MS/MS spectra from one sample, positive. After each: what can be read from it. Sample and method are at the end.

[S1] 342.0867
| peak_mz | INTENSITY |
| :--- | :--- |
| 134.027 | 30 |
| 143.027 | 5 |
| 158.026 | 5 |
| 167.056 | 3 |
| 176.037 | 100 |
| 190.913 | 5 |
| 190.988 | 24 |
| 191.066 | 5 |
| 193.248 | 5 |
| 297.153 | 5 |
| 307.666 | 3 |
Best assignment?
Ranked ion formulas (unconfirmed): C15H15F3N3OS+ (58% of fragment height). If right, neutral C15H14F3N3OS, [M+H]+. Assuming C15H15F3N3OS+: fragment formulas: 191.066 C12H9F2+, 190.988 C6H2F3N2S+. Observed at 247 s.

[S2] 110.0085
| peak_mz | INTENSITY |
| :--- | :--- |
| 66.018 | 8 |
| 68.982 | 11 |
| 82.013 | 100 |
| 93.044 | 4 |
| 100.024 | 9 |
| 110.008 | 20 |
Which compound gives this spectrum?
Likely magnesium adduct ion: MgC3H4NO2+. Observed at 51 s.

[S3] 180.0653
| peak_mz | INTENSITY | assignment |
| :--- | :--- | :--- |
| 70.921 | 11 |  |
| 94.967 | 6 |  |
| 105.033 | 100 | C7H5O+ (loss of C2H5NO2) |
| 143.039 | 14 |  |
| 162.054 | 27 | C9H8NO2+ (loss of H2O) |
| 168.127 | 5 |  |
Best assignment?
[M+H]+ of C9H9NO3; probably Hippuric acid, O=C(O)CNC(=O)c1ccccc1 or a near isomer. Class: Benzene and substituted derivatives. Observed at 256 s.
Ranked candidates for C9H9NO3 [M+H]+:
Hippuric acid, O=C(O)CNC(=O)c1ccccc1 0.45
other 0.55

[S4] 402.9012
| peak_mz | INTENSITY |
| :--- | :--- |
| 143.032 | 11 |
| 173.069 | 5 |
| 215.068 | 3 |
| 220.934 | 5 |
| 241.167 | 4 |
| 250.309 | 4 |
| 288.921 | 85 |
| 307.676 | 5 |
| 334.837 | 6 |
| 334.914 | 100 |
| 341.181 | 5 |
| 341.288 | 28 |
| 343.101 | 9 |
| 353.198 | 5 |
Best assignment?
Reads as inorganic or metal-containing ion. Observed at 53 s.

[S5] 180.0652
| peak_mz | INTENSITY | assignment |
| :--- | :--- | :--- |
| 70.921 | 7 |  |
| 94.961 | 4 |  |
| 105.033 | 100 | C7H5O+ (loss of C2H5NO2) |
| 121.064 | 14 | C8H9O+ (loss of CHNO2) |
| 138.091 | 8 |  |
| 143.028 | 5 |  |
| 143.037 | 4 |  |
| 162.055 | 24 | C9H8NO2+ (loss of H2O) |
| 172.978 | 3 |  |
What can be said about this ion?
[M+H]+ of C9H9NO3; probably Hippuric acid, O=C(O)CNC(=O)c1ccccc1 or a near isomer. Class: Benzene and substituted derivatives. Observed at 208 s.
Ranked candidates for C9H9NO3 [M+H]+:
Hippuric acid, O=C(O)CNC(=O)c1ccccc1 0.45
other 0.55

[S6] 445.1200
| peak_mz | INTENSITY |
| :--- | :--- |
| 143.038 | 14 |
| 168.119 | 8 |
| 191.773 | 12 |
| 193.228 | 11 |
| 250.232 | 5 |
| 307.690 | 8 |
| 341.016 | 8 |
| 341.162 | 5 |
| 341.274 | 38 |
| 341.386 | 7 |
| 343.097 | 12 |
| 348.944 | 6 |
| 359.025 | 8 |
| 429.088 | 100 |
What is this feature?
Reads as siloxane background ion. A better scan would help confirm this. Observed at 124 s.

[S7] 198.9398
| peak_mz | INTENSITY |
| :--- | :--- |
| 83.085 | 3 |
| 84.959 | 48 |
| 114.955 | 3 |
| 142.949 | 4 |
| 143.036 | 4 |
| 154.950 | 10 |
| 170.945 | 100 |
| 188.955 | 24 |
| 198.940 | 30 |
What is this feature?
Reads as inorganic or metal-containing ion. Observed at 52 s.

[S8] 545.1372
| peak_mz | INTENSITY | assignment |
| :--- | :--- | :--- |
| 143.033 | 8 |  |
| 191.768 | 8 |  |
| 223.020 | 15 |  |
| 289.030 | 6 |  |
| 298.051 | 9 |  |
| 317.113 | 38 |  |
| 341.338 | 24 |  |
| 343.102 | 8 |  |
| 434.083 | 5 | C19H20N3O5S2+ (loss of C2H9NO4) |
| 452.094 | 31 | C19H22N3O6S2+ (loss of C2H7NO3) |
| 467.000 | 11 |  |
| 470.104 | 100 | C19H24N3O7S2+ (loss of C2H5NO2) |
| 474.947 | 5 |  |
| 527.125 | 11 | C21H27N4O8S2+ (loss of H2O) |
Best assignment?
C21H29N4O9S2+; most likely C21H28N4O9S2 as [M+H]+. No structure assigned. Class: Carboxylic acids and derivatives. Observed at 272 s.
Ranked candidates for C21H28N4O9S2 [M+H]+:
NC(CSSCC(NC(=O)CCC(NC(=O)Cc1ccccc1)C(=O)O)C(=O)NCC(=O)O)C(=O)O (in silico) 0.17
other 0.83

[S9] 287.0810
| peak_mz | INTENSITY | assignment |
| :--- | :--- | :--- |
| 70.921 | 5 |  |
| 120.112 | 3 |  |
| 168.124 | 5 |  |
| 177.067 | 100 | C7H14O3P+ (loss of C2H7O3P) |
| 193.158 | 4 |  |
| 193.175 | 4 |  |
| 193.208 | 9 |  |
| 193.236 | 3 |  |
| 270.226 | 4 |  |
| 270.259 | 4 |  |
| 283.974 | 3 |  |
Annotation?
Ion formula probably C9H21O6P2+. A better scan would help confirm this. Observed at 74 s.
Ranked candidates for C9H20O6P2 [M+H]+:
CCC1(COP(C)(=O)OC)COP(C)(=O)OC1 0.24
other 0.76

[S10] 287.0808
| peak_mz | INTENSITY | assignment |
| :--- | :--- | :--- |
| 76.919 | 4 |  |
| 94.962 | 4 |  |
| 115.094 | 3 |  |
| 143.031 | 8 |  |
| 177.067 | 100 | C7H14O3P+ (loss of C2H7O3P) |
| 193.180 | 7 |  |
| 193.199 | 8 |  |
| 193.239 | 5 |  |
| 240.247 | 4 |  |
| 279.740 | 4 |  |
Best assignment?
Ion formula probably C9H21O6P2+. A better scan would help confirm this. Observed at 123 s.
Ranked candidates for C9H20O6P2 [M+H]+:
CCC1(COP(C)(=O)OC)COP(C)(=O)OC1 0.24
other 0.76

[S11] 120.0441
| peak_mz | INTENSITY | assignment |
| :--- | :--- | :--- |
| 51.895 | 5 |  |
| 51.898 | 5 |  |
| 53.938 | 4 |  |
| 76.923 | 6 |  |
| 90.859 | 5 |  |
| 92.049 | 100 | C6H6N+ (loss of CO) |
| 105.095 | 5 |  |
What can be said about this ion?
C7H6NO+; most likely C7H5NO as [M+H]+. No structure assigned. A better scan would help confirm this. Observed at 208 s.
Ranked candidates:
2-Aminobenzoic acid, Nc1ccccc1C(=O)O as [M+H-H2O]+ 0.18
Phenyl isocyanate, O=C=Nc1ccccc1 as [M+H]+ 0.03
4-Hydroxybenzonitrile, N#Cc1ccc(O)cc1 as [M+H]+ 0.03
other 0.76

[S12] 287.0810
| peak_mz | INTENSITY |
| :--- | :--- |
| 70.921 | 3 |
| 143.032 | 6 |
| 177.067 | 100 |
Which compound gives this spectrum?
Ranked ion formulas (unconfirmed): C9H21O6P2+ (36% of fragment height). Observed at 169 s.

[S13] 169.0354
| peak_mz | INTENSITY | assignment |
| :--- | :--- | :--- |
| 70.921 | 4 |  |
| 89.079 | 3 |  |
| 123.055 | 5 |  |
| 125.071 | 10 |  |
| 126.029 | 20 | C4H4N3O2+ (loss of HNCO) |
| 141.040 | 100 | C4H5N4O2+ (loss of CO) |
| 143.032 | 4 |  |
| 151.111 | 5 |  |
| 152.009 | 64 |  |
What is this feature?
Likely Uric acid, O=c1[nH]c(=O)c2[nH]c(O)nc2[nH]1 (C5H4N4O3, [M+H]+). Class: Imidazopyrimidines. Observed at 64 s.
Ranked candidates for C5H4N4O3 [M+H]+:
Uric acid, O=c1[nH]c(=O)c2[nH]c(O)nc2[nH]1 0.84
2,4-dihydro-1H-pyrazolo[4,3-d]pyrimidine-3,5,7-trione, O=c1[nH]c(=O)c2[nH][nH]c(=O)c2[nH]1 0.04
other 0.12

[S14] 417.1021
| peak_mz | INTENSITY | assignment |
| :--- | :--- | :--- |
| 143.029 | 14 |  |
| 156.976 | 6 |  |
| 193.230 | 10 |  |
| 223.060 | 34 | C11H11O5+ (loss of C6H10O7) |
| 241.070 | 100 | C11H13O6+ (loss of C6H8O6) |
| 307.673 | 7 |  |
| 319.717 | 6 |  |
| 341.289 | 34 |  |
| 341.329 | 6 |  |
| 341.401 | 6 |  |
| 343.111 | 10 |  |
| 348.943 | 8 |  |
| 353.193 | 6 |  |
| 383.845 | 5 |  |
Which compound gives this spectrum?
Ion formula probably C17H21O12+. Observed at 233 s.

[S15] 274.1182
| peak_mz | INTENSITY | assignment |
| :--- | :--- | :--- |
| 68.879 | 5 |  |
| 94.968 | 7 |  |
| 105.983 | 4 |  |
| 110.071 | 45 | C5H8N3+ (loss of C9H8O3) |
| 143.042 | 13 |  |
| 156.077 | 29 | C6H10N3O2+ (loss of C8H6O) |
| 156.988 | 5 |  |
| 168.119 | 5 |  |
| 191.779 | 12 |  |
| 193.185 | 8 |  |
| 193.212 | 10 |  |
| 193.233 | 8 |  |
| 228.113 | 100 | C13H14N3O+ (loss of CH2O2) |
| 256.107 | 70 | C14H14N3O2+ (loss of H2O) |
What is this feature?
C14H16N3O3+; most likely C14H15N3O3 as [M+H]+. No structure assigned. A better scan would help confirm this. Observed at 196 s.

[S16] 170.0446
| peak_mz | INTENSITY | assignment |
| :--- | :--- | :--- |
| 51.894 | 4 |  |
| 70.921 | 6 |  |
| 72.080 | 10 |  |
| 90.040 | 4 |  |
| 94.965 | 4 |  |
| 95.013 | 9 | C5H3O2+ (loss of C2H5NO2) |
| 95.960 | 4 |  |
| 124.039 | 59 | C6H6NO2+ (loss of CH2O2) |
| 124.086 | 5 |  |
| 128.070 | 15 |  |
| 142.084 | 6 |  |
| 143.033 | 9 |  |
| 152.034 | 100 | C7H6NO3+ (loss of H2O) |
| 168.126 | 6 |  |
What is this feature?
C7H8NO4+; most likely C7H7NO4 as [M+H]+. No structure assigned. A better scan would help confirm this. Observed at 165 s.
Ranked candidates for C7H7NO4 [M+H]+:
N-(2-furoyl)glycine, O=C(O)CNC(=O)c1ccco1 0.21
3,5-Dihydroxyanthranilic acid, Nc1c(O)cc(O)cc1C(=O)O 0.10
4-hydroxy-5-methyl-6-oxo-1H-pyridine-3-carboxylic acid, Cc1c(O)c(C(=O)O)c[nH]c1=O 0.04
other 0.65

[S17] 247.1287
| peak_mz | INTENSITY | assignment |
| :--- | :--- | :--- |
| 70.921 | 5 |  |
| 143.030 | 6 |  |
| 153.107 | 3 |  |
| 168.122 | 4 |  |
| 170.979 | 3 |  |
| 173.065 | 4 |  |
| 193.182 | 4 |  |
| 193.228 | 5 |  |
| 201.123 | 100 | C9H17N2O3+ (loss of CH2O2) |
| 224.002 | 4 |  |
| 229.118 | 31 | C10H17N2O4+ (loss of H2O) |
Best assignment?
C10H19N2O5+; most likely C10H18N2O5 as [M+H]+. No structure assigned. A better scan would help confirm this. Observed at 228 s.

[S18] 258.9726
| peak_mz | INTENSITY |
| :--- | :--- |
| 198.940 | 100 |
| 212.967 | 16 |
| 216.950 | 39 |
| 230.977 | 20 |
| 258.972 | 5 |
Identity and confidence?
Reads as inorganic or metal-containing ion. Observed at 50 s.

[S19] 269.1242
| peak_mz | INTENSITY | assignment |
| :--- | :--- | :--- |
| 70.921 | 8 |  |
| 96.959 | 6 |  |
| 110.071 | 31 | C5H8N3+ (loss of C6H9NO4) |
| 122.071 | 12 | C6H8N3+ (loss of C5H9NO4) |
| 136.061 | 67 |  |
| 137.064 | 68 |  |
| 143.035 | 12 |  |
| 156.076 | 100 | C6H10N3O2+ (loss of C5H7NO2) |
| 191.769 | 13 |  |
| 193.177 | 10 |  |
| 223.089 | 6 |  |
| 223.118 | 31 | C10H15N4O2+ (loss of CH2O2) |
| 251.113 | 51 | C11H15N4O3+ (loss of H2O) |
| 251.150 | 23 |  |
What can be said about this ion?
Tentatively N-Acetyl-L-carnosine, CC(=O)NCCC(=O)NC(Cc1cnc[nH]1)C(=O)O or a related isomer (C11H16N4O4, [M+H]+). Class: Carboxylic acids and derivatives. Observed at 79 s.
Ranked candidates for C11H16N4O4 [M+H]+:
N-Acetyl-L-carnosine, CC(=O)NCCC(=O)NC(Cc1cnc[nH]1)C(=O)O 0.13
Hydroxyprolyl-Histidine, O=C(O)C(Cc1cnc[nH]1)NC(=O)C1CC(O)CN1 0.09
other 0.78

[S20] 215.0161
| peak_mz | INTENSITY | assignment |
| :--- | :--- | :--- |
| 51.900 | 6 |  |
| 70.921 | 8 |  |
| 94.962 | 6 |  |
| 94.966 | 6 |  |
| 143.037 | 12 |  |
| 156.985 | 5 |  |
| 169.010 | 52 | C5H6NaO5+ (loss of CH2O2) |
| 190.973 | 8 |  |
| 190.989 | 13 |  |
| 191.003 | 7 |  |
| 191.015 | 5 |  |
| 191.773 | 13 |  |
| 193.246 | 9 |  |
| 197.005 | 100 | C6H6NaO6+ (loss of H2O) |
Best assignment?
Tentatively Citric acid, O=C(O)CC(O)(CC(=O)O)C(=O)O (C6H8O7, [M+Na]+). A better scan would help confirm this. Observed at 63 s.
Ranked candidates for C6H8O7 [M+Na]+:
Citric acid, O=C(O)CC(O)(CC(=O)O)C(=O)O 0.54
other 0.46

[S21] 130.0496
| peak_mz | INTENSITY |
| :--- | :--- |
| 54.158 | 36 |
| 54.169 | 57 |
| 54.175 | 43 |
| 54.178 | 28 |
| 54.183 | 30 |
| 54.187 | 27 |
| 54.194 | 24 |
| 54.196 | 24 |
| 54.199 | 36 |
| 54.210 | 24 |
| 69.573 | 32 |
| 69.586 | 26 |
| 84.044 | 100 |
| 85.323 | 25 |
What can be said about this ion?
Composition C5H8NO3+; not identified further. A better scan would help confirm this. Some main peaks are unassigned, so the spectrum may be mixed. Observed at 168 s.

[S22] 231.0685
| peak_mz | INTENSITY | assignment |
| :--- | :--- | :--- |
| 70.921 | 13 |  |
| 107.049 | 26 | C7H7O+ (loss of C3H8O3S) |
| 135.044 | 39 | C8H7O2+ (loss of C2H8O2S) |
| 143.016 | 10 |  |
| 143.040 | 13 |  |
| 153.054 | 31 | C8H9O3+ (loss of C2H6OS) |
| 157.032 | 20 | C7H9O2S+ (loss of C3H6O2) |
| 168.124 | 9 |  |
| 171.065 | 100 | C8H11O4+ (loss of C2H4S) |
| 185.026 | 12 | C8H9O3S+ (loss of C2H6O) |
| 191.777 | 11 |  |
| 193.143 | 10 |  |
| 193.164 | 12 |  |
| 193.236 | 13 |  |
Identity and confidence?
Ion formula probably C10H15O4S+. Observed at 191 s.

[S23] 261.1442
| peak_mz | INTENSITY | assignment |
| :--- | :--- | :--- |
| 70.921 | 4 |  |
| 86.096 | 35 | C5H12N+ (loss of C6H9NO5) |
| 132.101 | 100 | C6H14NO2+ (loss of C5H7NO3) |
| 143.023 | 7 |  |
| 198.112 | 8 | C10H16NO3+ (loss of CH5NO2) |
| 198.148 | 3 |  |
| 243.134 | 6 |  |
| 244.118 | 31 | C11H18NO5+ (loss of NH3) |
Which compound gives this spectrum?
Tentatively 2-[[(4S)-4-amino-4-carboxybutanoyl]amino]hexanoic acid, CCCCC(NC(=O)CCC(N)C(=O)O)C(=O)O or a related isomer (C11H20N2O5, [M+H]+). Class: Carboxylic acids and derivatives. Observed at 230 s.

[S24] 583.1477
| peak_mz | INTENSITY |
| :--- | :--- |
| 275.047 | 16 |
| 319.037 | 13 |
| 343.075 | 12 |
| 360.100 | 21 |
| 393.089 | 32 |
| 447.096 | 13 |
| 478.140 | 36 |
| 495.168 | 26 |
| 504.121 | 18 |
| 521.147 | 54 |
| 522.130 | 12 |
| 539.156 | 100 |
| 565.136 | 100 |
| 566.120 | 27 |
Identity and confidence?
Losses from the precursor: NH3 to 566.120, H2O to 565.136. Ranked ion formulas (unconfirmed): C29H28ClN2O9+ (91% of fragment height). Observed at 290 s.

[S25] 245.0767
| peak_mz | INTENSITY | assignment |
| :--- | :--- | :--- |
| 115.086 | 5 | C5H11N2O+ (loss of C4H2O5) |
| 134.044 | 10 | C4H8NO4+ (loss of C5H5NO2) |
| 143.038 | 6 |  |
| 155.045 | 14 | C6H7N2O3+ (loss of C3H6O3) |
| 157.097 | 14 | C7H13N2O2+ (loss of C2O4) |
| 158.082 | 5 |  |
| 175.107 | 11 |  |
| 179.045 | 22 | C8H7N2O3+ (loss of CH6O3) |
| 191.044 | 5 | C9H7N2O3+ (loss of 3 H2O) |
| 191.775 | 5 |  |
| 193.228 | 8 |  |
| 209.055 | 100 | C9H9N2O4+ (loss of 2 H2O) |
| 214.118 | 9 |  |
| 227.066 | 19 | C9H11N2O5+ (loss of H2O) |
What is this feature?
Tentatively Pseudouridine, O=c1[nH]cc(C2OC(CO)C(O)C2O)c(=O)[nH]1 or a related isomer (C9H12N2O6, [M+H]+). Class: Nucleoside and nucleotide analogues. Observed at 78 s.
Ranked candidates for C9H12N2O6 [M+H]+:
Pseudouridine, O=c1[nH]cc(C2OC(CO)C(O)C2O)c(=O)[nH]1 0.38
5-(3,4,5-trihydroxyoxan-2-yl)-1H-pyrimidine-2,4-dione, O=c1[nH]cc(C2OCC(O)C(O)C2O)c(=O)[nH]1 0.03
other 0.59

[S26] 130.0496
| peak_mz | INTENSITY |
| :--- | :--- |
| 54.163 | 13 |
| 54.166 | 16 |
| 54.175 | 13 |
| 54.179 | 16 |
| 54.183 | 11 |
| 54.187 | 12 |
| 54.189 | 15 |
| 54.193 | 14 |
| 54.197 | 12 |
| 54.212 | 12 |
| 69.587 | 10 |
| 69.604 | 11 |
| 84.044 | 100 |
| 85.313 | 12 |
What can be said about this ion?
C5H8NO3+; most likely C5H7NO3 as [M+H]+. No structure assigned. Some main peaks are unassigned, so the spectrum may be mixed. Observed at 214 s.

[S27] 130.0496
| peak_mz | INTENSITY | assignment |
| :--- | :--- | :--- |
| 70.921 | 4 |  |
| 84.044 | 100 | C4H6NO+ (loss of CH2O2) |
| 94.965 | 3 |  |
Best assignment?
C5H8NO3+; most likely C5H7NO3 as [M+H]+. No structure assigned. Observed at 216 s.
Ranked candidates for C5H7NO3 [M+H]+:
Pyroglutamic acid, O=C1CCC(C(=O)O)N1 0.34
other 0.66

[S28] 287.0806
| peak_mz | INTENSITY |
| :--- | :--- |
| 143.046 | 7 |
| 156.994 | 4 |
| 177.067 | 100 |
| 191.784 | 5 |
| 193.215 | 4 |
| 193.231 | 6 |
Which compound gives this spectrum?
Ranked ion formulas (unconfirmed): C9H21O6P2+ (43% of fragment height). Observed at 8 s.

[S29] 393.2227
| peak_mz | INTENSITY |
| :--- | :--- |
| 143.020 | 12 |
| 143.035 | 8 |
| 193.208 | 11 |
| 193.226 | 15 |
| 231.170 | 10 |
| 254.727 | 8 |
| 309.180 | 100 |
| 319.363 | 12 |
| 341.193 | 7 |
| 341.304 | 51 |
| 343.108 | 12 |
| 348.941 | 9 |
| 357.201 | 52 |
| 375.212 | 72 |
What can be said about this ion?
Losses from the precursor: H2O to 375.212, 2 H2O to 357.201, C6H10O5 to 231.170. Ranked ion formulas (unconfirmed): C17H33N2O8+ (39% of fragment height). If right, neutral C17H32N2O8, [M+H]+. Assuming C17H33N2O8+: assigned ions: 375.212 C17H31N2O7+, 357.201 C17H29N2O6+, 309.180 C16H25N2O4+, 231.170 C11H23N2O3+. Observed at 249 s.

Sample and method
Sample origin: Homo sapiens
Acquired on: LTQ Orbitrap
Time: 60 min
Material: urine
Treatment: bilberry (Vaccinium myrtillus) supplement
Method: positive ionization, DDA, LTQ Orbitrap
Title: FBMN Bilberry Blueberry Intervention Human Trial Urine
Tags: Metabolomics, Clinical trial, Human Urine, High Resolution LC-MS
